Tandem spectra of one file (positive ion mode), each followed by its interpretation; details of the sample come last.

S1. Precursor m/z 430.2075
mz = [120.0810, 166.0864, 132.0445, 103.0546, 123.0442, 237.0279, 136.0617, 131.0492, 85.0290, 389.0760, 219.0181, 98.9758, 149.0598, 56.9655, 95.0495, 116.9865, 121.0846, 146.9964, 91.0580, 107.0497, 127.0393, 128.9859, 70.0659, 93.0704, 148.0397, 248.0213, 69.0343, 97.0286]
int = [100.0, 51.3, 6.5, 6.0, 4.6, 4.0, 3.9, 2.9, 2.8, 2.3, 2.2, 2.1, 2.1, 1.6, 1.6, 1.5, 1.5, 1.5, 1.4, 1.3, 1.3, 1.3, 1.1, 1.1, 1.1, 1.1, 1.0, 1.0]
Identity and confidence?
Small ions: 120.0810 C8H10N+, 103.0546 C8H7+. Possible markers: 120.0810 (phenylalanine immonium). Energy setting: 27.5.

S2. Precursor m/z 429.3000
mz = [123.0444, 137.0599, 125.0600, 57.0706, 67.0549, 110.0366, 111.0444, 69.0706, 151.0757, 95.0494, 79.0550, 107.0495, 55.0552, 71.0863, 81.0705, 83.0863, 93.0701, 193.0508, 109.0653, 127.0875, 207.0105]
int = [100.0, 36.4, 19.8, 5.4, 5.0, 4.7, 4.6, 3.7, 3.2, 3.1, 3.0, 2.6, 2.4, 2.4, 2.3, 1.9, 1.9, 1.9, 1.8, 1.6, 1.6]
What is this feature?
Formula candidates: C27H41O4+ (score 0.87, explains 80%). If C27H41O4+: assigned ions: 137.0599 C8H9O2+, 125.0600 C7H9O2+, 123.0444 C7H7O2+, 111.0444 C6H7O2+, 67.0549 C5H7+, 57.0706 C4H9+. Energy setting: 27.5.

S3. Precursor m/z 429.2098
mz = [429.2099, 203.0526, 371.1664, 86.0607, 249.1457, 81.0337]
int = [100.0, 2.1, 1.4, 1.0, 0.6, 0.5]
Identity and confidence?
Mass differences fit C6H12O6 to 249.1457. Small ions: 86.0607 C4H8NO+, 81.0337 C5H5O+. Energy setting: 27.5.

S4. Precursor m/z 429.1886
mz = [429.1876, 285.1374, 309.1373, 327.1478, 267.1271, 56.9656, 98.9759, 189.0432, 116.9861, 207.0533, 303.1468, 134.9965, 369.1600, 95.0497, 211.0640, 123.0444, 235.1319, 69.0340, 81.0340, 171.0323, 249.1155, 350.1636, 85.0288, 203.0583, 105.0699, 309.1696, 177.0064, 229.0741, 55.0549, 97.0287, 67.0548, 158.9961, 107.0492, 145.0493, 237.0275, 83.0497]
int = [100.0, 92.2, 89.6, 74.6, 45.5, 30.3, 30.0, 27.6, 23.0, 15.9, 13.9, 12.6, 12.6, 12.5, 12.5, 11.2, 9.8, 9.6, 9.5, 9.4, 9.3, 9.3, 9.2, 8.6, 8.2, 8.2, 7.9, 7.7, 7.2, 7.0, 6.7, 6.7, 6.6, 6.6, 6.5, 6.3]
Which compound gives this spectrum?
Small ions: 123.0444 C7H7O2+, 107.0492 C7H7O+, 105.0699 C8H9+, 97.0287 C5H5O2+, 95.0497 C6H7O+, 85.0288 C4H5O2+, 83.0497 C5H7O+, 81.0340 C5H5O+, 69.0340 C4H5O+, 67.0548 C5H7+, 55.0549 C4H7+. Energy setting: 27.5.

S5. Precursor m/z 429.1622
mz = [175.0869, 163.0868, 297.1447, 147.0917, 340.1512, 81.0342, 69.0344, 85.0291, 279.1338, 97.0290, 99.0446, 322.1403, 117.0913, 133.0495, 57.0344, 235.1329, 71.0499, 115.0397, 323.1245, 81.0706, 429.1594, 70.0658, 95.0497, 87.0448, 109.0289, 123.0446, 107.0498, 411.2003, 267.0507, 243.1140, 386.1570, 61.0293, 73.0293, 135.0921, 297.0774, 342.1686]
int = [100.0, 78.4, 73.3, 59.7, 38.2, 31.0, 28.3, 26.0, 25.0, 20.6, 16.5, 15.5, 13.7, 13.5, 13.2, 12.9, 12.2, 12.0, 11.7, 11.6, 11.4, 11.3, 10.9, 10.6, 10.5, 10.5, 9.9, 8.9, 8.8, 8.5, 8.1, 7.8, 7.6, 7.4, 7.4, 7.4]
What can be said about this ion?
Formula candidates: C17H25N4O9+ (score 0.28, explains 91%). Small ions: 147.0917 C9H11N2+, 135.0921 C8H11N2+, 123.0446 C7H7O2+, 117.0913 C6H13O2+, 115.0397 C5H7O3+, 109.0289 C6H5O2+, 107.0498 C7H7O+, 99.0446 C5H7O2+, 97.0290 C5H5O2+, 95.0497 C6H7O+, 87.0448 C4H7O2+, 85.0291 C4H5O2+, 81.0706 C6H9+, 81.0342 C5H5O+, 71.0499 C4H7O+, 70.0658 C4H8N+. Energy setting: 27.5.

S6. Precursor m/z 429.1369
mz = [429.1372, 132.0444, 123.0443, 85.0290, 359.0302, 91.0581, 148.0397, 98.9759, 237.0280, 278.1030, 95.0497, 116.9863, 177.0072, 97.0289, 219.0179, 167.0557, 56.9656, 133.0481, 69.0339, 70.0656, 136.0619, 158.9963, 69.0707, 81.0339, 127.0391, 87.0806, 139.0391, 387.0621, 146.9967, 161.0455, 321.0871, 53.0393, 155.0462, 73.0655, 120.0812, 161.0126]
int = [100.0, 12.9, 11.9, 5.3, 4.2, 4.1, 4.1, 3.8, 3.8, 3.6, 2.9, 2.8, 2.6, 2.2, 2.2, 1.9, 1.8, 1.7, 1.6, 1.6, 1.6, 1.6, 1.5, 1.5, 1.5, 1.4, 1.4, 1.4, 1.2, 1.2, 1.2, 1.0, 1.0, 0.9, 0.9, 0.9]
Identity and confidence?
Small ions: 139.0391 C7H7O3+, 136.0619 C5H6N5+, 127.0391 C6H7O3+, 123.0443 C7H7O2+, 120.0812 C8H10N+, 97.0289 C5H5O2+, 95.0497 C6H7O+, 87.0806 C5H11O+, 85.0290 C4H5O2+, 81.0339 C5H5O+, 73.0655 C4H9O+, 70.0656 C4H8N+, 69.0339 C4H5O+. Energy setting: 27.5.

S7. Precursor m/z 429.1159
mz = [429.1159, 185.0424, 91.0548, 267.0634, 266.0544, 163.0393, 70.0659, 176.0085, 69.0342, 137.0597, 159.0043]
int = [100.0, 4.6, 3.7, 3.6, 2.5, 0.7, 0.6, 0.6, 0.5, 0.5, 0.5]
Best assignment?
Mass differences fit C6H10O5 to 267.0634. Small ions: 91.0548 C7H7+, 69.0342 C4H5O+. Possible markers: 91.0548 (benzyl or tropylium). Energy setting: 27.5.

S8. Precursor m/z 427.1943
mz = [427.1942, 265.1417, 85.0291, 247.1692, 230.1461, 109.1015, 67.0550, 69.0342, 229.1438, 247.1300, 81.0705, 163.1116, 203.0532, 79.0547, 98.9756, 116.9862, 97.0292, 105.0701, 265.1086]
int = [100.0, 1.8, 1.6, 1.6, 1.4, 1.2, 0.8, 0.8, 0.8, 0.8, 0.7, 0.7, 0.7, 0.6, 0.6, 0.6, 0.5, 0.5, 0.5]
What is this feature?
Tentative composition C19H32NaO9+. Confidence 0.74. Energy setting: 27.5.
Fragment ions: 427.1942 C19H32NaO9+ (precursor) | 265.1417 C13H22NaO4+ (C6H10O5 lost) | 247.1692 C16H23O2+ (C3H9NaO7 lost) | 229.1438 C12H21O4+ (C7H11NaO5 lost) | 203.0532 C6H12NaO6+ | 163.1116 C11H15O+ | 109.1015 C8H13+ | 105.0701 C8H9+ | 97.0292 C5H5O2+ | 85.0291 C4H5O2+ | 81.0705 C6H9+ | 79.0547 C6H7+ | 69.0342 C4H5O+ | 67.0550 C5H7+
Ranked candidates for C19H32O9 [M+Na]+: CC(=O)C=CC1(O)C(C)C(O)C(OC2OC(CO)C(O)C(O)C2O)CC1(C)C 12% | something else 88%

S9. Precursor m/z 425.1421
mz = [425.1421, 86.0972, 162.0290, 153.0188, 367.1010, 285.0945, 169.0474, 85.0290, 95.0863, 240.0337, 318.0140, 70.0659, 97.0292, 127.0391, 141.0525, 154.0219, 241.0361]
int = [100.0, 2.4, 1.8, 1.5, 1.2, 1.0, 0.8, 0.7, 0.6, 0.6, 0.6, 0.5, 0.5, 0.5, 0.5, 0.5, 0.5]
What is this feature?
Small ions: 127.0391 C6H7O3+, 97.0292 C5H5O2+, 95.0863 C7H11+, 86.0972 C5H12N+, 85.0290 C4H5O2+. Possible markers: 86.0972 (leucine or isoleucine immonium). Energy setting: 27.5.

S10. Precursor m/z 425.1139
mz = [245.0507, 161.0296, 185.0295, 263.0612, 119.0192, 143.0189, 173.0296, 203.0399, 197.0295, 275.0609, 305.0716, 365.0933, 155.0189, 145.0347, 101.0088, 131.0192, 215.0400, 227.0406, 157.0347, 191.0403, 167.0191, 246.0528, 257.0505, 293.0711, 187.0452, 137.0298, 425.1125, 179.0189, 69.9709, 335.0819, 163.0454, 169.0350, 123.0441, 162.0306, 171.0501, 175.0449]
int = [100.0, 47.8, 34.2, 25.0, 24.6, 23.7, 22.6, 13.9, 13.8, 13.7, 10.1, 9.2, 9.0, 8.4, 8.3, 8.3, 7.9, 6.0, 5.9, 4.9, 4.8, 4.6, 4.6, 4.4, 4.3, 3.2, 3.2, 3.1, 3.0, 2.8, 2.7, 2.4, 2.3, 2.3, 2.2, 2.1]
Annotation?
Mass differences fit C6H10O5 to 263.0612, C6H12O6 to 245.0507. Energy setting: 27.5.

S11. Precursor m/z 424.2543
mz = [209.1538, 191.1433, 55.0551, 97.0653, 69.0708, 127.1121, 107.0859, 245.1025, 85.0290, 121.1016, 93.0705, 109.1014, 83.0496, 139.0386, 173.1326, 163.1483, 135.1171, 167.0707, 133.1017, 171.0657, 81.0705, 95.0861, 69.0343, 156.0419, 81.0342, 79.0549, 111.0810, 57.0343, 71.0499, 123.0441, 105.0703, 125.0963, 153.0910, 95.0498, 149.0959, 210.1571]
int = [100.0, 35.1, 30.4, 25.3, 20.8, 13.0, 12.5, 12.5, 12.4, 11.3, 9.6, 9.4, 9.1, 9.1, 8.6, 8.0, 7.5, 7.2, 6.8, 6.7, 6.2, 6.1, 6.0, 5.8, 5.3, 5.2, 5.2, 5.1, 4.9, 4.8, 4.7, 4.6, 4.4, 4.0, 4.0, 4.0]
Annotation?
Tentative composition C19H38NO9+. Confidence 0.53. Energy setting: 27.5.
Fragment ions: 209.1538 C13H21O2+ | 191.1433 C13H19O+ | 173.1326 C13H17+ | 171.0657 C8H11O4+ | 167.0707 C9H11O3+ | 163.1483 C12H19+ | 153.0910 C9H13O2+ | 149.0959 C10H13O+ | 139.0386 C7H7O3+ | 135.1171 C10H15+ | 133.1017 C10H13+ | 127.1121 C8H15O+ | 125.0963 C8H13O+ | 123.0441 C7H7O2+ | 121.1016 C9H13+ | 111.0810 C7H11O+ | 109.1014 C8H13+ | 107.0859 C8H11+ | 105.0703 C8H9+ | 97.0653 C6H9O+ | 95.0861 C7H11+ | 95.0498 C6H7O+ | 93.0705 C7H9+ | 85.0290 C4H5O2+ | 83.0496 C5H7O+ | 81.0705 C6H9+ | 81.0342 C5H5O+ | 79.0549 C6H7+ | 71.0499 C4H7O+ | 69.0708 C5H9+ | 69.0343 C4H5O+ | 57.0343 C3H5O+ | 55.0551 C4H7+

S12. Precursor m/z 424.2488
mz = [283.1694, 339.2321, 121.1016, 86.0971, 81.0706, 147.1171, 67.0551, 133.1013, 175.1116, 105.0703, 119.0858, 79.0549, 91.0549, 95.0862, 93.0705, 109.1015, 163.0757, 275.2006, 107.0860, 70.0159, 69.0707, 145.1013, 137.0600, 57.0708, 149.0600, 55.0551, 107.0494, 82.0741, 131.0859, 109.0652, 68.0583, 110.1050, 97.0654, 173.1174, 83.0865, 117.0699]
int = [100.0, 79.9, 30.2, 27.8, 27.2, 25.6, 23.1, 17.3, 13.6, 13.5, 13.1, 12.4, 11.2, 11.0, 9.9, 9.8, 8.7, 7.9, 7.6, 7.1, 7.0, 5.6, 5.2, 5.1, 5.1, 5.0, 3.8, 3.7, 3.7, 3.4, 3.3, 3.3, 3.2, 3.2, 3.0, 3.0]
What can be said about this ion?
Formula candidates: C26H34NO4+ (score 0.89, explains 91%). If C26H34NO4+: assigned ions: 339.2321 C23H31O2+, 283.1694 C19H23O2+, 275.2006 C18H27O2+, 175.1116 C12H15O+, 163.0757 C10H11O2+, 149.0600 C9H9O2+, 147.1171 C11H15+, 145.1013 C11H13+, 137.0600 C8H9O2+, 133.1013 C10H13+, 121.1016 C9H13+, 119.0858 C9H11+, 109.1015 C8H13+, 107.0860 C8H11+, 105.0703 C8H9+, 95.0862 C7H11+, 93.0705 C7H9+, 91.0549 C7H7+, 86.0971 C5H12N+, 81.0706 C6H9+, 79.0549 C6H7+, 69.0707 C5H9+, 67.0551 C5H7+, 57.0708 C4H9+, 55.0551 C4H7+. Energy setting: 27.5.

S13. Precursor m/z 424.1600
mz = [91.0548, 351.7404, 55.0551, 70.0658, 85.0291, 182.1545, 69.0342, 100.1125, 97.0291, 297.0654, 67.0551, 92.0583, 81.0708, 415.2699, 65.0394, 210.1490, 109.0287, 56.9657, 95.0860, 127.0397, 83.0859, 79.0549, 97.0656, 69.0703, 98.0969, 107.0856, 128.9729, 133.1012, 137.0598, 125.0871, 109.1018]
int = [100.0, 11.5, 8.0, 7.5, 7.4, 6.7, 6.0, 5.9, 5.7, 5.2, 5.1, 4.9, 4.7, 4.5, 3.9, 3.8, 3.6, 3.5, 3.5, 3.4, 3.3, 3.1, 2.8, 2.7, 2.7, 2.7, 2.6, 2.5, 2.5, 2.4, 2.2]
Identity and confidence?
[M+NH4]+ of C20H22O9; probably trichocarpin, O=C(OCc1ccccc1)c1cc(O)ccc1OC1OC(CO)C(O)C(O)C1O or a near isomer. Confidence 0.76. Energy setting: 27.5.
Fragment ions: 182.1545 C11H20NO+ | 97.0291 C5H5O2+ | 91.0548 C7H7+ | 85.0291 C4H5O2+ | 81.0708 C6H9+ | 69.0342 C4H5O+ | 67.0551 C5H7+ | 55.0551 C4H7+
Ranked candidates for C20H22O9 [M+NH4]+: trichocarpin, O=C(OCc1ccccc1)c1cc(O)ccc1OC1OC(CO)C(O)C(O)C1O 17% | O=C(OCc1ccccc1)c1c(O)cccc1OC1OC(CO)C(O)C(O)C1O 5% | O=C(OCc1ccccc1)c1ccc(O)c(OC2OC(CO)C(O)C(O)C2O)c1 3% | something else 75%

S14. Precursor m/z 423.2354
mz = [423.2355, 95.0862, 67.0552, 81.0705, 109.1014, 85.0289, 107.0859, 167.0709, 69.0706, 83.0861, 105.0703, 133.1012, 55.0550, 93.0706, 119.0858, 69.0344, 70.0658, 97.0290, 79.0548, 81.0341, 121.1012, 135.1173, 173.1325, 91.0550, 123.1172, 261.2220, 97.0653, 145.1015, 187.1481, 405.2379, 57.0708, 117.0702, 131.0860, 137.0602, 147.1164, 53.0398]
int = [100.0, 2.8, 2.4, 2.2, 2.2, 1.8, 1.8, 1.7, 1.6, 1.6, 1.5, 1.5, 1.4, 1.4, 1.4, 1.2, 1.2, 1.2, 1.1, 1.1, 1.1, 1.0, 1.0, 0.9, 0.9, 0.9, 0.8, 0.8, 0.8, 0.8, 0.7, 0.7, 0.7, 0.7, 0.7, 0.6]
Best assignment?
Small ions: 173.1325 C13H17+, 167.0709 C9H11O3+, 145.1015 C11H13+, 137.0602 C8H9O2+, 135.1173 C10H15+, 133.1012 C10H13+, 131.0860 C10H11+, 123.1172 C9H15+, 121.1012 C9H13+, 119.0858 C9H11+, 117.0702 C9H9+, 109.1014 C8H13+, 107.0859 C8H11+, 105.0703 C8H9+, 97.0653 C6H9O+, 97.0290 C5H5O2+, 95.0862 C7H11+, 93.0706 C7H9+, 91.0550 C7H7+, 85.0289 C4H5O2+, 83.0861 C6H11+, 81.0705 C6H9+, 81.0341 C5H5O+, 79.0548 C6H7+, 70.0658 C4H8N+, 69.0706 C5H9+. Possible markers: 91.0550 (benzyl or tropylium), 70.0658 (proline immonium). Energy setting: 27.5.

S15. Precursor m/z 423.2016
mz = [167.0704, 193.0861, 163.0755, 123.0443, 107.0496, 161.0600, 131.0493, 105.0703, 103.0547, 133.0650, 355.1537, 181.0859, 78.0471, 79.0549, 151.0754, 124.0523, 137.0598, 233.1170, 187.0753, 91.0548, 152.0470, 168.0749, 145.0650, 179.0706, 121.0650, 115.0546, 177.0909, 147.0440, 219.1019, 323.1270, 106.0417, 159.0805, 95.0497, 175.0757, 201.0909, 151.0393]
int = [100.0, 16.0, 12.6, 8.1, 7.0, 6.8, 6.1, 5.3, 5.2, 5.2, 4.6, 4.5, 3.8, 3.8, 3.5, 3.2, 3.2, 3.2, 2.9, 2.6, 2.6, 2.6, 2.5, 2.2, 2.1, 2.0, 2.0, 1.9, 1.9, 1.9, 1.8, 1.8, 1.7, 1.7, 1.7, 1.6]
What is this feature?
Tentatively 5,5'-Dimethoxysecoisolariciresinol, COc1cc(CC(CO)C(CO)Cc2cc(OC)c(O)c(OC)c2)cc(OC)c1O (C22H30O8, [M+H]+). Class: Dibenzylbutane lignans. Confidence 0.55. Energy setting: 27.5.
Fragment ions: 355.1537 C21H23O5+ (CH8O3 lost) | 193.0861 C11H13O3+ | 181.0859 C10H13O3+ | 167.0704 C9H11O3+ | 163.0755 C10H11O2+ | 161.0600 C10H9O2+ | 133.0650 C9H9O+ | 131.0493 C9H7O+ | 123.0443 C7H7O2+ | 107.0496 C7H7O+ | 105.0703 C8H9+ | 103.0547 C8H7+
Ranked candidates for C22H30O8 [M+H]+: 5,5'-Dimethoxysecoisolariciresinol, COc1cc(CC(CO)C(CO)Cc2cc(OC)c(O)c(OC)c2)cc(OC)c1O 55% | COc1cc(CC(O)C(O)CC(O)CCc2cc(OC)c(O)c(OC)c2)ccc1O 4% | something else 41%

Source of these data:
Species named by the depositors: Macadamia ternifolia
Acquired on: Q Exactive
Study: Reference metabolome of Macadamia ternifolia, several tissues, redundant spectra removed
